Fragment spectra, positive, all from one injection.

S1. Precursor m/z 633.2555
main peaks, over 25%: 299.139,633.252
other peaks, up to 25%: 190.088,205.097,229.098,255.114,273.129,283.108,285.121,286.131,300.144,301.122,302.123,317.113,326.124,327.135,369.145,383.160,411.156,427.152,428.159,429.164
Best ion formula, uncertain: C33H37N4O9+. Confidence 0.66. tR 314 s.
Peaks:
  190.088 = C11H12NO2+
  205.097 = C11H13N2O2+
  255.114 = C15H15N2O2+
  283.108 = C16H15N2O3+
  299.139 = C17H19N2O3+
  326.124 = C15H20NO7+
  633.252 = C33H37N4O9+ precursor

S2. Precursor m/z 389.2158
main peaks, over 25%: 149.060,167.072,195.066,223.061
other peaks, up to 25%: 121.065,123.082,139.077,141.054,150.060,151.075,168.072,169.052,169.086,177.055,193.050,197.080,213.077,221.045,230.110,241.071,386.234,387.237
Best ion formula, uncertain: C19H33O8+. A better scan would help confirm this. Confidence 0.63. tR 317 s.
Peaks:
  121.065 = C8H9O+
  123.082 = C8H11O+
  139.077 = C8H11O2+
  141.054 = C7H9O3+
  149.060 = C9H9O2+
  151.075 = C9H11O2+
  167.072 = C9H11O3+
  169.086 = C9H13O3+
  177.055 = C10H9O3+
  193.050 = C10H9O4+
  195.066 = C10H11O4+
  197.080 = C10H13O4+
  213.077 = C10H13O5+

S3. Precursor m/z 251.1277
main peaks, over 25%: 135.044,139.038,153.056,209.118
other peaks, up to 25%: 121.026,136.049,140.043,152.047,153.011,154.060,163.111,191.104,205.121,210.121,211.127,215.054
Ion C14H19O4+, likely [M+H]+ of C14H18O4; structure open. Confidence 0.79. tR 323 s.
Peaks:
  135.044 = C8H7O2+
  139.038 = C7H7O3+
  153.056 = C8H9O3+ (C6H10O lost)
  205.121 = C13H17O2+ (CH2O2 lost)
  209.118 = C12H17O3+ (C2H2O lost)

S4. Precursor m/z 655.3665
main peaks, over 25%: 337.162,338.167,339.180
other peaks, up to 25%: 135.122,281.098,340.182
Tentative formulas, best first: C41H51O7+ (92% of fragment height); C34H55O12+ (92% of fragment height). tR 350 s.

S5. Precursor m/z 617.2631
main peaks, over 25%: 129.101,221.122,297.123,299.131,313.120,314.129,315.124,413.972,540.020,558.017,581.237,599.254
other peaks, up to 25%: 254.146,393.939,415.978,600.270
Best ion formula, uncertain: C33H37N4O8+. A better scan would help confirm this. Confidence 0.73. tR 314 s.
Peaks:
  129.101 = C6H13N2O+
  297.123 = C17H17N2O3+
  314.129 = C20H16N3O+
  581.237 = C33H33N4O6+ (2 H2O lost)
  599.254 = C33H35N4O7+ (H2O lost)

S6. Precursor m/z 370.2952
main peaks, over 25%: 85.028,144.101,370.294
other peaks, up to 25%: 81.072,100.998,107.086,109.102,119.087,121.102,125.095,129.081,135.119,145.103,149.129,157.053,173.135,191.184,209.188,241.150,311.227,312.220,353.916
A weak lead: CAR 14:1, C21H40NO4, [M]+. Confidence 0.58. tR 349 s.
Peaks:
  81.072 = C6H9+
  85.028 = C4H5O2+
  107.086 = C8H11+
  109.102 = C8H13+
  119.087 = C9H11+
  121.102 = C9H13+
  125.095 = C8H13O+
  144.101 = C7H14NO2+
  173.135 = C13H17+
  209.188 = C14H25O+
  312.220 = C17H30NO4+ (C4H10 lost)
  370.294 = C21H40NO4+ precursor

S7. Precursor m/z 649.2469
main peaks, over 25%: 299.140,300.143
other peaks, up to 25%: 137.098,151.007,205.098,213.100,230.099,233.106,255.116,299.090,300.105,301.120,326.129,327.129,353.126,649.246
Tentative formulas, best first: C27H41N2O16+ (95% of fragment height). tR 322 s.

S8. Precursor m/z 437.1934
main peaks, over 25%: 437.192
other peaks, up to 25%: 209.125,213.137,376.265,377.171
The ion is C24H30NaO6+. Another ion of the same compound would help confirm this. tR 331 s.

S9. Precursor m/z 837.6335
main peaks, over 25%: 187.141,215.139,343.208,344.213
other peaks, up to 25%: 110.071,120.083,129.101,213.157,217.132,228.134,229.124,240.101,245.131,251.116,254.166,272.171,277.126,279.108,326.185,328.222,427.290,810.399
Unassigned. tR 295 s.

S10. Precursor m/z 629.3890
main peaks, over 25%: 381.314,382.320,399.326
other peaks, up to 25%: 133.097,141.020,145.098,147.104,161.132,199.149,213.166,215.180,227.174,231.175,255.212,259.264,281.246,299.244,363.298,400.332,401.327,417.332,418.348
Ion C33H57O11+, likely [M+H]+ of C33H56O11; structure open. Class: Steroids and steroid derivatives. Confidence 0.92. tR 296 s.
Peaks:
  161.132 = C12H17+
  199.149 = C15H19+
  213.166 = C16H21+
  215.180 = C16H23+
  231.175 = C16H23O+
  255.212 = C19H27+
  259.264 = C16H35O2+
  281.246 = C18H33O2+
  399.326 = C27H43O2+
  401.327 = C23H45O5+
  417.332 = C27H45O3+

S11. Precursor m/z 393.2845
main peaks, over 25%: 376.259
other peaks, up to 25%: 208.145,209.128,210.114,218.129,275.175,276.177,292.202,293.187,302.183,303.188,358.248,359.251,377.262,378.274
[M+NH4]+ of C21H33N3O3; best candidate, uncertain: CC(C)(C)C(=O)Nc1cc(NC(=O)C(C)(C)C)cc(NC(=O)C(C)(C)C)c1. Class: Benzene and substituted derivatives. Confidence 0.67. tR 329 s.
Peaks:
  209.128 = C11H17N2O2+
  292.202 = C16H26N3O2+
  293.187 = C16H25N2O3+
  376.259 = C21H34N3O3+ (NH3 lost)
Possible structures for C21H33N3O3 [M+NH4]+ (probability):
  CC(C)(C)C(=O)Nc1cc(NC(=O)C(C)(C)C)cc(NC(=O)C(C)(C)C)c1 (0.67)
  N-[3,5-bis(2-methylbutanoylamino)phenyl]-2-methylbutanamide, CCC(C)C(=O)Nc1cc(NC(=O)C(C)CC)cc(NC(=O)C(C)CC)c1 (0.05)
  other (0.28)

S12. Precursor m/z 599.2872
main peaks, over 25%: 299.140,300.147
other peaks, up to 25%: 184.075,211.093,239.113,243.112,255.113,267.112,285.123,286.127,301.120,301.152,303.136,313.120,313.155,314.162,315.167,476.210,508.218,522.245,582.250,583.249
Tentatively C=CC1=C(C)C(=Cc2[nH]c(Cc3[nH]c(C=C4NC(=O)C(C)=C4C=C)c(C)c3CCC(=O)O)c(CCC(=O)OC)c2C)NC1=O or a related isomer (C34H38N4O6, [M+H]+). Confidence 0.51. tR 306 s.
Peaks:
  243.112 = C14H15N2O2+
  299.140 = C17H19N2O3+
  313.155 = C18H21N2O3+
Possible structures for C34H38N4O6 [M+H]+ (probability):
  C=CC1=C(C)C(=Cc2[nH]c(Cc3[nH]c(C=C4NC(=O)C(C)=C4C=C)c(C)c3CCC(=O)O)c(CCC(=O)OC)c2C)NC1=O (0.07)
  C=CC1=C(C)C(=O)NC1=Cc1[nH]c(Cc2[nH]c(C=C3NC(=O)C(C)=C3C=C)c(C)c2CCC(=O)OC)c(CCC(=O)O)c1C (0.04)
  other (0.89)

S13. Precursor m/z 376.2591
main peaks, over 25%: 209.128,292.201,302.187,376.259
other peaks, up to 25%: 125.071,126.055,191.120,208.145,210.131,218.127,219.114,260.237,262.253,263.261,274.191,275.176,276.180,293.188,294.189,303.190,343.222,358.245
[M+H]+ of C21H33N3O3, probably CC(C)(C)C(=O)Nc1cc(NC(=O)C(C)(C)C)cc(NC(=O)C(C)(C)C)c1. Class: Benzene and substituted derivatives. Confidence 0.70. tR 328 s.
Peaks:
  125.071 = C6H9N2O+
  126.055 = C6H8NO2+
  208.145 = C11H18N3O+
  209.128 = C11H17N2O2+
  218.127 = C12H16N3O+
  219.114 = C12H15N2O2+
  262.253 = C18H32N+
  275.176 = C16H23N2O2+ from *c1cc(NC(=O)C(C)(C)C)cc(NC(=O)C(C)(C)C)c1
  292.201 = C16H26N3O2+ from *Nc1cc(NC(=O)C(C)(C)C)cc(NC(=O)C(C)(C)C)c1
  302.187 = C17H24N3O2+ (C4H10O lost)
  376.259 = C21H34N3O3+ precursor
Possible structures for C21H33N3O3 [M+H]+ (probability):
  CC(C)(C)C(=O)Nc1cc(NC(=O)C(C)(C)C)cc(NC(=O)C(C)(C)C)c1 (0.70)
  other (0.30)

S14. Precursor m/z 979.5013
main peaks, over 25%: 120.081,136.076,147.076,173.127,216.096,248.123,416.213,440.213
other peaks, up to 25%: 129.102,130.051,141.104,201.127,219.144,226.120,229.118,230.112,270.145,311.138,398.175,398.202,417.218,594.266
Low-mass fragments fit 141.104 C7H13N2O+. tR 327 s.

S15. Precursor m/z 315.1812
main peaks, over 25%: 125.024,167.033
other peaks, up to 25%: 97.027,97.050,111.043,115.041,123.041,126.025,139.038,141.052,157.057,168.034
Best ion formula, uncertain: C16H27O6+. Confidence 0.59. tR 353 s.
Peaks:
  97.027 = C5H5O2+
  125.024 = C6H5O3+
  139.038 = C7H7O3+
  167.033 = C8H7O4+

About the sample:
Organism: Homo sapiens
Mass spectrometer: maXis
Study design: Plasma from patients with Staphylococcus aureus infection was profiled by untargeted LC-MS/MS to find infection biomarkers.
Material: plasma
Title: S aureus infection biomarkers
Keywords: GNPS, Metabolomics, plasma, human
